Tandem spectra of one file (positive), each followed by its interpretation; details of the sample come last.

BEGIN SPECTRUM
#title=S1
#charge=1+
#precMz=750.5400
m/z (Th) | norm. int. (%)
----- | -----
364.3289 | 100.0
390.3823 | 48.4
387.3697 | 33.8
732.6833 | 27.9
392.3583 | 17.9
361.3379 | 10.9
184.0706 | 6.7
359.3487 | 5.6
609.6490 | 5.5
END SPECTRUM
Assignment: Composition C43H77NO7P+; not identified further. A better scan would help confirm this. It comes off at 56.2 min.

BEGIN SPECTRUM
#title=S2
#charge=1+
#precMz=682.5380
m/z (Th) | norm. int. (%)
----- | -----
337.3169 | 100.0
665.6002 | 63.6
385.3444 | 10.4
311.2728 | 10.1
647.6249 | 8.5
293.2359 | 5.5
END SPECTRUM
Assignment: Composition C43H72NO5+; not identified further. A better scan would help confirm this. Much of the strong signal is not assigned to this ion. It comes off at 56.3 min.

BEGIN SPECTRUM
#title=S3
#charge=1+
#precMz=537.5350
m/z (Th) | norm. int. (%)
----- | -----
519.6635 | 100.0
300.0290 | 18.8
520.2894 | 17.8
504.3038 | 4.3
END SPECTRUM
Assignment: Composition C34H69N2O2+; not identified further. A better scan would help confirm this. Much of the strong signal is not assigned to this ion. It comes off at 56.9 min.

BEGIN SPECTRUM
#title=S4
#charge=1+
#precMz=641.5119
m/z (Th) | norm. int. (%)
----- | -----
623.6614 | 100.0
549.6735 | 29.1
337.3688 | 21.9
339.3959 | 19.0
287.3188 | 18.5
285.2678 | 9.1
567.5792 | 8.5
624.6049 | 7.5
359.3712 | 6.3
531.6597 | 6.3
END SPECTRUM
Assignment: Ion formula probably C41H69O5+. A better scan would help confirm this. Much of the strong signal is not assigned to this ion. It comes off at 56.9 min.

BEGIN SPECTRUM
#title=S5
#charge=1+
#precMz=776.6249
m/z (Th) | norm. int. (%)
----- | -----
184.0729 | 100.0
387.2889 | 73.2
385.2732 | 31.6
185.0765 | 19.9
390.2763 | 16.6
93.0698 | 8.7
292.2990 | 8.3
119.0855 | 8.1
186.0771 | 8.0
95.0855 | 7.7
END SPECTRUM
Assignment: Low-mass fragments fit 119.0855 C9H11+, 95.0855 C7H11+, 93.0698 C7H9+. Formula: undetermined. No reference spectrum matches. It comes off at 56.9 min.

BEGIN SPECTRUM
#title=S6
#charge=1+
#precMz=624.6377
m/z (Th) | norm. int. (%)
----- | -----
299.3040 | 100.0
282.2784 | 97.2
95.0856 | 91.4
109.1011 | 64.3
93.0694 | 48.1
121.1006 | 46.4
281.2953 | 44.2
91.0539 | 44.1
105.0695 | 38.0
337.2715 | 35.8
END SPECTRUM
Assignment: Low-mass fragments fit 121.1006 C9H13+, 109.1011 C8H13+, 105.0695 C8H9+, 95.0856 C7H11+, 93.0694 C7H9+, 91.0539 C7H7+. Possible markers: 91.0539 (benzyl or tropylium). Formula: undetermined. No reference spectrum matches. It comes off at 57.0 min.

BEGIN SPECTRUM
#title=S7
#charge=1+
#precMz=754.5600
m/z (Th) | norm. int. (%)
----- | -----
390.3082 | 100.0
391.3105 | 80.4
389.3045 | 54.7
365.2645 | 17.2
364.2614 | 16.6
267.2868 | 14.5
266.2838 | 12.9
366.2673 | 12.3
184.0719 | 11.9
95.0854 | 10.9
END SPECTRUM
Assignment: Low-mass fragments fit 95.0854 C7H11+. Formula: undetermined. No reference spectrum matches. It comes off at 57.1 min.

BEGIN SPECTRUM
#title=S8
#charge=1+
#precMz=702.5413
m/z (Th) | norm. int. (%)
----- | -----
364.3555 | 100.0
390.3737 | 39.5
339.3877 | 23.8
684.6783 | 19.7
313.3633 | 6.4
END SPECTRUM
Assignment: Composition C39H77NO7P+; not identified further. A better scan would help confirm this. (p = 0.97). It comes off at 57.4 min.
Assigned peaks: 364.3555 C24H46NO+; 390.3737 C26H48NO+

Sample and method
Source: Mus musculus; MERS coronavirus
Instrument: LTQ Orbitrap Velos
Preparation in this study: MPLEx chloroform/methanol extraction of lung homogenate; lipid (organic) phase analysed by LC-MS/MS on an LTQ Orbitrap Velos, positive mode, HSS T3 column.
Sample metadata: material: lung; method: lipidomics LC-MS/MS positive mode, LTQ Orbitrap Velos, HSS T3; strain: C57BL/6J-hDPP4; dose: 5x10^6 pfu; treatment: icMERS-CoV MA1 infection, 5x10^6 pfu; time: day 4
Title: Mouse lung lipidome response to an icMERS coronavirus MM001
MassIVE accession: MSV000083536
